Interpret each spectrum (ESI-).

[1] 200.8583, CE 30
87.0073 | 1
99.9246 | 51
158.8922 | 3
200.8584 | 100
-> Likely inorganic or metal-containing ion. A better scan would help confirm this. Estimated probability 0.78. Observed at 755 s.

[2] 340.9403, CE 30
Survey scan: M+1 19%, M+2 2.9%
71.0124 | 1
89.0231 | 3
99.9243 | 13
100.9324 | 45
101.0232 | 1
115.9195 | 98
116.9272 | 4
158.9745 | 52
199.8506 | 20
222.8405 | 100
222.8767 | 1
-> Likely inorganic or metal-containing ion. Estimated probability 0.80. Observed at 761 s.

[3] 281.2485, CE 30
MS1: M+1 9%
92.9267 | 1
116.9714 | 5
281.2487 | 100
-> Likely inorganic or metal-containing ion. A better scan would help confirm this. Estimated probability 0.78. Observed at 772 s.

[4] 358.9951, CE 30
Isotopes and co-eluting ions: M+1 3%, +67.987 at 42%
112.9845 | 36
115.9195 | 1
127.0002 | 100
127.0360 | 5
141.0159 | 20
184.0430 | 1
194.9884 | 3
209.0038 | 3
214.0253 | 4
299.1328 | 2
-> Likely salt cluster ion: C8H9O8F3Na3-. Estimated probability 0.96. Observed at 763 s.

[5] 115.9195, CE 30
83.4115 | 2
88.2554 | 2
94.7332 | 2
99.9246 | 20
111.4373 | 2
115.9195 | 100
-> Likely inorganic or metal-containing ion. A better scan would help confirm this. Estimated probability 0.78. Observed at 746 s.

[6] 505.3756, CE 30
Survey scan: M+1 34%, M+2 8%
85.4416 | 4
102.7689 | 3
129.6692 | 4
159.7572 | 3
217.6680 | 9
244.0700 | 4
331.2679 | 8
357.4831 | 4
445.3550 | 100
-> Best ion formula, uncertain: C27H53O8-. Observed at 747 s.

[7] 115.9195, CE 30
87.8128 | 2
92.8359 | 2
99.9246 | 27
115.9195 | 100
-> Likely inorganic or metal-containing ion. A better scan would help confirm this. Estimated probability 0.78. Observed at 752 s.

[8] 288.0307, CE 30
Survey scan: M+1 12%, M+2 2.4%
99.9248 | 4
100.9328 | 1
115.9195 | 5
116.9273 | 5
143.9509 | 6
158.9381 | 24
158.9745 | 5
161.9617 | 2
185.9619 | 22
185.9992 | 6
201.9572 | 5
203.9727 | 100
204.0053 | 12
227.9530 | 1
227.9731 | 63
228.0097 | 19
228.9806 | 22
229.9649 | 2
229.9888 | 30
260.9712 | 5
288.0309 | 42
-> Likely inorganic or metal-containing ion. Estimated probability 0.80. Observed at 758 s.

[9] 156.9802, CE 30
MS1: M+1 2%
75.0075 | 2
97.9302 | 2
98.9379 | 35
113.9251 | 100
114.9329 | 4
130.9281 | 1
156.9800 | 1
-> Likely inorganic or metal-containing ion. Estimated probability 0.80. Observed at 756 s.

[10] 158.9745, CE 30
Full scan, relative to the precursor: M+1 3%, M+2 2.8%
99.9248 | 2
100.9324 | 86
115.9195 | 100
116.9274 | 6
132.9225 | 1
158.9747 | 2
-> Likely inorganic or metal-containing ion. Estimated probability 0.80. Observed at 755 s.

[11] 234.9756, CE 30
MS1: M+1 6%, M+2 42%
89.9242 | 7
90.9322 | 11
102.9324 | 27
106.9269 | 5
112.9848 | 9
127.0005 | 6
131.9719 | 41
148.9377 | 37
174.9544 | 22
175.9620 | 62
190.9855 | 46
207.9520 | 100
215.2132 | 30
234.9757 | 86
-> Likely inorganic or metal-containing ion. Estimated probability 0.80. Observed at 763 s.

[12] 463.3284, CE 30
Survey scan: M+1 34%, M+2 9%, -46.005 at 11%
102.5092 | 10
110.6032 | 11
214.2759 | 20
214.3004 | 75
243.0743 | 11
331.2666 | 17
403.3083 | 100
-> Best ion formula, uncertain: C24H47O8-. Some main peaks are unassigned, so the spectrum may be mixed. Observed at 754 s.

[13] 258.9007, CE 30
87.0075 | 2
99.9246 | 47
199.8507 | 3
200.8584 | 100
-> Likely inorganic or metal-containing ion. Estimated probability 0.80. Observed at 753 s.

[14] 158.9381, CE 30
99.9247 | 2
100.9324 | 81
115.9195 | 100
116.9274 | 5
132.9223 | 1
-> Likely inorganic or metal-containing ion. Estimated probability 0.80. The spectrum may be mixed. Observed at 758 s.

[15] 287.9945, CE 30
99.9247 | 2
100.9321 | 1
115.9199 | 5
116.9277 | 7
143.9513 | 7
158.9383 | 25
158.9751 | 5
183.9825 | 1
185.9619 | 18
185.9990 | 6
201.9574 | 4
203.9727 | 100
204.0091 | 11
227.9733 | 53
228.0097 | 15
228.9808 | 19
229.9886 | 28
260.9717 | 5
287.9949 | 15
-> Likely inorganic or metal-containing ion. Estimated probability 0.80. The spectrum may be mixed. Observed at 754 s.

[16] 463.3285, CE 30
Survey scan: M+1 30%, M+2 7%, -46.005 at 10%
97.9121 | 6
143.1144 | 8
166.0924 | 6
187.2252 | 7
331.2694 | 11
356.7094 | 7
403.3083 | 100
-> Best ion formula, uncertain: C24H47O8-. Observed at 746 s.

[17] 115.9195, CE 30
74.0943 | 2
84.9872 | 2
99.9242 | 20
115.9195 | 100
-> Likely inorganic or metal-containing ion. A better scan would help confirm this. Estimated probability 0.78. Observed at 757 s.

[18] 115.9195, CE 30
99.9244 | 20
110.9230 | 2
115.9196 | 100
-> Likely inorganic or metal-containing ion. A better scan would help confirm this. Estimated probability 0.78. Observed at 755 s.

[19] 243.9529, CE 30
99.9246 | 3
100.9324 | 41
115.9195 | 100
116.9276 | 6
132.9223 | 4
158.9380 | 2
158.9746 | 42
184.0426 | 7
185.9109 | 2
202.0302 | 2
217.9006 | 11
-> Likely inorganic or metal-containing ion. Estimated probability 0.80. Observed at 757 s.

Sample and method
Species: Homo sapiens
MS platform: Thermo Q Exactive HF hybrid Orbitrap
Preparation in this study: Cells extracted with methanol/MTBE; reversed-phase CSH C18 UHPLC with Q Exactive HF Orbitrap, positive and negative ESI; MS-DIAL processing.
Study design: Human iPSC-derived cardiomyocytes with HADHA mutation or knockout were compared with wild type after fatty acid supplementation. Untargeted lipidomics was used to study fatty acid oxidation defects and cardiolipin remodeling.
Time: 6 days
Genotype: HADHA mutant
Material: iPSC-derived cardiomyocytes
Treatment: fatty acid supplementation
Method: reversed phase C18, negative mode
Mass range: lowmz
Dataset: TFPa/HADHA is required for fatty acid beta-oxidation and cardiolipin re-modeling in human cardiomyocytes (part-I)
